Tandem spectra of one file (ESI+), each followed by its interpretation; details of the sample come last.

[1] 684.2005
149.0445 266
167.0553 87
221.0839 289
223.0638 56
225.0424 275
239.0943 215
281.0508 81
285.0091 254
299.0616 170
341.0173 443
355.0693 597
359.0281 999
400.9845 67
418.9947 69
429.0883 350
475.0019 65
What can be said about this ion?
Likely siloxane background ion. It comes off at 24 s.

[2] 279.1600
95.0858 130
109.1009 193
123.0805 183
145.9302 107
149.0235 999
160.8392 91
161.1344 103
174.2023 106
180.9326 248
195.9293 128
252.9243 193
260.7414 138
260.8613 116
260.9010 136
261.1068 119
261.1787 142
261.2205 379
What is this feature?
Ion formula C16H23O4+; adduct and structure open. A better scan would help confirm this. It comes off at 28 s.

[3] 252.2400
138.1278 109 C9H16N+
140.1434 999 C9H18N+
153.1385 504 C9H17N2+
155.1544 55 C9H19N2+
180.1745 163 C12H22N+
195.1853 155 C12H23N2+
Identity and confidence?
Ion C15H30N3+, likely [M+H]+ of C15H29N3; structure open. It comes off at 30 s.

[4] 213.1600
95.0857 33 C7H11+
96.0808 57 C6H10N+
98.0965 356 C6H12N+
112.1121 299 C7H14N+
138.1277 192 C9H16N+
153.1385 828 C9H17N2+
213.1594 999 precursor
Which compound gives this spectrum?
Ion C11H21N2O2+, likely [M+H]+ of C11H20N2O2; structure open. It comes off at 59 s.

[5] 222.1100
119.0491 53 C8H7O+
161.9817 17
163.0386 16 C9H7O3+
163.0755 27 C10H11O2+
178.1223 195 C11H16NO+
204.1374 19
222.1120 999 precursor
Which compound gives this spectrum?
Ion C12H16NO3+, likely [M+H]+ of C12H15NO3; structure open. It comes off at 60 s.

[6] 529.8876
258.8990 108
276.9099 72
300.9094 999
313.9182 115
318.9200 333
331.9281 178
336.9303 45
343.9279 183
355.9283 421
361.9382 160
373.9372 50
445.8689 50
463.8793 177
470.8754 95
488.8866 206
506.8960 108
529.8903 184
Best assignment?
Likely inorganic or metal-containing ion. It comes off at 75 s.

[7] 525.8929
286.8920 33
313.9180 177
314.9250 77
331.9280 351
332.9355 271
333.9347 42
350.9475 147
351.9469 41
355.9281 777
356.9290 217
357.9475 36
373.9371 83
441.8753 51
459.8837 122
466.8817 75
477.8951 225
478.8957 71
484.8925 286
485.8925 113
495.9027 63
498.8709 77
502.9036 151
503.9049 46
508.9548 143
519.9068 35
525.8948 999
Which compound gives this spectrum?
Likely inorganic or metal-containing ion. It comes off at 76 s.

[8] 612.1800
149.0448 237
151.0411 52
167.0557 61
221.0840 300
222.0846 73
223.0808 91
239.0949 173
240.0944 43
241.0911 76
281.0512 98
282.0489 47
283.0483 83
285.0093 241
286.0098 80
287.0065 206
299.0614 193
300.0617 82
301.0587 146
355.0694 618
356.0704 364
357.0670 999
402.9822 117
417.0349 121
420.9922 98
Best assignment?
Likely siloxane background ion. A better scan would help confirm this. It comes off at 78 s.

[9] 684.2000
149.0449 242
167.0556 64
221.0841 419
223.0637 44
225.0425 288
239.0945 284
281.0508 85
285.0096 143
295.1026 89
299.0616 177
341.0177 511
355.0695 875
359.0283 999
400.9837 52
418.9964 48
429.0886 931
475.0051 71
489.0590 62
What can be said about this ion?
Likely siloxane background ion. It comes off at 86 s.

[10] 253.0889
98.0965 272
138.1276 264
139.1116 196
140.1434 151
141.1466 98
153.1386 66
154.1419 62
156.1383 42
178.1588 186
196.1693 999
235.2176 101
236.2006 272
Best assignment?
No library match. Formula: undetermined. It comes off at 96 s.

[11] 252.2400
98.0967 43 C6H12N+
138.1278 100 C9H16N+
140.1434 999 C9H18N+
153.1386 490 C9H17N2+
180.1744 104 C12H22N+
193.0857 49
195.1853 170 C12H23N2+
What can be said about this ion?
Ion C15H30N3+, likely [M+H]+ of C15H29N3; structure open. It comes off at 97 s.

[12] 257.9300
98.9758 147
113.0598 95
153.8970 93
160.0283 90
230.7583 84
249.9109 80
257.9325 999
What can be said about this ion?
Likely inorganic or metal-containing ion. It comes off at 101 s.

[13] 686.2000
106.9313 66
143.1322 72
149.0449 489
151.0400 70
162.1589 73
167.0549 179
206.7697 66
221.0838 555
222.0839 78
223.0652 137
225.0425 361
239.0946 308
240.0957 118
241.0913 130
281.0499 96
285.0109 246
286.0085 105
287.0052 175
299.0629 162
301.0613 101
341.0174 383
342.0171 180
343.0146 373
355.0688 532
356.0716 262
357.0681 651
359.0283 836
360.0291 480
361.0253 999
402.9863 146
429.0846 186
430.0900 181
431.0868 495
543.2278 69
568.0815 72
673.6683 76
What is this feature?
Likely siloxane background ion. It comes off at 104 s.

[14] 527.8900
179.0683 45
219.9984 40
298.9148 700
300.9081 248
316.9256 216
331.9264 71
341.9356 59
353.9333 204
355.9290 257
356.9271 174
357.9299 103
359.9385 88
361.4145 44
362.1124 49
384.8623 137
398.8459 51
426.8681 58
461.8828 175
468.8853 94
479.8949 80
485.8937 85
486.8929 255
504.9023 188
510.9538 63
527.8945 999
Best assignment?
Likely inorganic or metal-containing ion. It comes off at 120 s.

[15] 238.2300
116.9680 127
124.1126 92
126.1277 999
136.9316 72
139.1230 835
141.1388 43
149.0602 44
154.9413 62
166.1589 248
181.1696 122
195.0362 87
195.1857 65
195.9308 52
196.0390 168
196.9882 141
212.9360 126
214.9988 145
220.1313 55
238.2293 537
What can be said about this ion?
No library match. Formula: undetermined. Low-mass fragments fit 124.1126 C8H14N+. It comes off at 123 s.

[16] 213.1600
95.0857 48 C7H11+
96.0808 63 C6H10N+
98.0965 551 C6H12N+
112.1121 414 C7H14N+
138.1277 217 C9H16N+
153.1385 999 C9H17N2+
213.1594 710 precursor
What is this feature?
Ion C11H21N2O2+, likely [M+H]+ of C11H20N2O2; structure open. It comes off at 124 s.

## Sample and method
Sample origin: Homo sapiens
MS platform: LTQ Orbitrap Velos
Study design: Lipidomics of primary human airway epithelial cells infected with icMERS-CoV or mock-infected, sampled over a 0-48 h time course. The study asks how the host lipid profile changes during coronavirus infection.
Time: 0 h
Treatment: mock infection
Material: primary human airway epithelial cells
Method: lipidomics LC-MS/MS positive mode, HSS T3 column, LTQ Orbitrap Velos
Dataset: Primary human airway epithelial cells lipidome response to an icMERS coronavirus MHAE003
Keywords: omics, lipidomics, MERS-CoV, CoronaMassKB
